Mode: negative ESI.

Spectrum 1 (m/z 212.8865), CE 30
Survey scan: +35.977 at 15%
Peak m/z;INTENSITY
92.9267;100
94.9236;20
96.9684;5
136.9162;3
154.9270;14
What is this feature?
Reads as inorganic or metal-containing ion. Confidence 0.80. Eluted at 1.2 min.

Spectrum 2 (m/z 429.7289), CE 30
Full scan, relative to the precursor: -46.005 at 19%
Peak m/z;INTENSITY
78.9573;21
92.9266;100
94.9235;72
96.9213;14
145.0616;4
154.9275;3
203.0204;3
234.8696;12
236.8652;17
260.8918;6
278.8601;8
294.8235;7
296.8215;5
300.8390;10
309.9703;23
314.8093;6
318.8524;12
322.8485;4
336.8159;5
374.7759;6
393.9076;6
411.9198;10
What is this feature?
Reads as inorganic or metal-containing ion. Confidence 0.80. Eluted at 1.2 min.

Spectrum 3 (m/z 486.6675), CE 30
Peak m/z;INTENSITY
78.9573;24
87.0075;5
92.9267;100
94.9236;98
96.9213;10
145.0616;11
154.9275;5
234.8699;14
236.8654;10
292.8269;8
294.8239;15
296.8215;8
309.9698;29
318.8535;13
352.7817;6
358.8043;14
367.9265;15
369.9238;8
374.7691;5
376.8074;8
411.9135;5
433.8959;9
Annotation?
Reads as inorganic or metal-containing ion. Confidence 0.80. Eluted at 1.2 min.

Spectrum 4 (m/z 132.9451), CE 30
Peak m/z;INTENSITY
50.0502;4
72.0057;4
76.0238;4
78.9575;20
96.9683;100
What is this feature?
Reads as inorganic or metal-containing ion. Confidence 0.65. Eluted at 1.2 min.

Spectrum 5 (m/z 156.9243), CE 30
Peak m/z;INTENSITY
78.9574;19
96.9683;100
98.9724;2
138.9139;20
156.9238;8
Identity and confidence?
Reads as inorganic or metal-containing ion. Confidence 0.80. Eluted at 1.2 min.

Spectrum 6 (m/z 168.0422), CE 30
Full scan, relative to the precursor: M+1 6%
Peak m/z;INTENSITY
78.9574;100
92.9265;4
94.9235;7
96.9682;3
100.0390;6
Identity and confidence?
The ion is C4H11NO4P-. This scan alone may not settle the call. Much of the strong signal is not assigned to this ion. Eluted at 1.2 min.

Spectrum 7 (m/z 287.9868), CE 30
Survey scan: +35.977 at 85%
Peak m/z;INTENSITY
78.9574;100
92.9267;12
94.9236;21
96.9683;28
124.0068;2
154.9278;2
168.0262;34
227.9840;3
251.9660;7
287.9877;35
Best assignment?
Reads as inorganic or metal-containing ion. Confidence 0.80. Eluted at 1.2 min.

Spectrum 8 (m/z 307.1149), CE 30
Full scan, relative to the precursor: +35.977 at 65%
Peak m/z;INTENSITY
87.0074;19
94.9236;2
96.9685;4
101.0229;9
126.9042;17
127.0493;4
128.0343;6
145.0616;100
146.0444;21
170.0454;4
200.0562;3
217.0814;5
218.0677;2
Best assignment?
Ion C11H19N2O8-, likely [M-H]- of C11H20N2O8; structure open. Class: Carboxylic acids and derivatives. Confidence 0.87. Eluted at 1.2 min.
Peak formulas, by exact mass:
87.0074 = C3H3O3-
101.0229 = C4H5O3-
128.0343 = C5H6NO3-
145.0616 = C5H9N2O3-
146.0444 = C5H8NO4-
217.0814 = C8H13N2O5- (C3H6O3 lost)

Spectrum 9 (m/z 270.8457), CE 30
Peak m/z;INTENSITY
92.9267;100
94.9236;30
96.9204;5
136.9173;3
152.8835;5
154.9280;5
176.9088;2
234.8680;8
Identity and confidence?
Reads as inorganic or metal-containing ion. Confidence 0.80. Eluted at 1.2 min.

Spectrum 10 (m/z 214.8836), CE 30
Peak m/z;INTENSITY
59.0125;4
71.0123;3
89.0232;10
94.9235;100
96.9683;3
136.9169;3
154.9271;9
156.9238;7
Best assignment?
Reads as inorganic or metal-containing ion. Confidence 0.80. The spectrum may be mixed. Eluted at 1.2 min.

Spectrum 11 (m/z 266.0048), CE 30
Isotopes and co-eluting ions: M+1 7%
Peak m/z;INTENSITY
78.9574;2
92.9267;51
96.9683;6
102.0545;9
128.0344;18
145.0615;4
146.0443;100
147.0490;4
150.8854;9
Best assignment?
Tentative composition C5H10NNaO8P-. Class: Carboxylic acids and derivatives. Another ion of the same compound would help confirm this. Confidence 0.70. Eluted at 1.2 min.
Peak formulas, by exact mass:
96.9683 = H2O4P-
102.0545 = C4H8NO2-
128.0344 = C5H6NO3-
146.0443 = C5H8NO4-

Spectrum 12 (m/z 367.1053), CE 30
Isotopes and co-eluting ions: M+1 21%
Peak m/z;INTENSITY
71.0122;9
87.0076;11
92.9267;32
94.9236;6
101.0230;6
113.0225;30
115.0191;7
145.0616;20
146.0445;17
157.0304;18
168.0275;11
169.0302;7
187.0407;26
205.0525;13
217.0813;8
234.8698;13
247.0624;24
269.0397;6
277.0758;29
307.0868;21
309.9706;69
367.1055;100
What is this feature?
Precursor loses C6H12O6 to 187.0407. Eluted at 1.2 min.

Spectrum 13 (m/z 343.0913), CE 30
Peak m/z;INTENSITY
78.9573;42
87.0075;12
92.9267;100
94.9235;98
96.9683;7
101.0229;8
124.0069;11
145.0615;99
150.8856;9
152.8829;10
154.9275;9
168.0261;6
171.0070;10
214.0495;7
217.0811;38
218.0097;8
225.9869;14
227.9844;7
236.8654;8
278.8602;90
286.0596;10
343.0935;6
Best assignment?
The ion is C11H20ClN2O8-. Another ion of the same compound would help confirm this. Much of the strong signal is not assigned to this ion. The spectrum may be mixed. Eluted at 1.2 min.

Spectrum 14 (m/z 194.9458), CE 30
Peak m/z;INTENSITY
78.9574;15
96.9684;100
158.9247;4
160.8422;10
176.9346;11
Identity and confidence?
Reads as inorganic or metal-containing ion. Confidence 0.80. Eluted at 1.2 min.

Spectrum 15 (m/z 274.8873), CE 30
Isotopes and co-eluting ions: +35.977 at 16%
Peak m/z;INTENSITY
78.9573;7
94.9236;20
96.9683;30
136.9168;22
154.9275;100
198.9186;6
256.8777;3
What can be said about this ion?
Reads as inorganic or metal-containing ion. Confidence 0.80. Eluted at 1.3 min.

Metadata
Species: Homo sapiens
Instrument: Agilent 6545 QTOF
Extract: 80% methanol
Material: breast cancer cells
Strain: MDA-MB-231
Genotype: KDM2B knockdown (shKDM2B)
This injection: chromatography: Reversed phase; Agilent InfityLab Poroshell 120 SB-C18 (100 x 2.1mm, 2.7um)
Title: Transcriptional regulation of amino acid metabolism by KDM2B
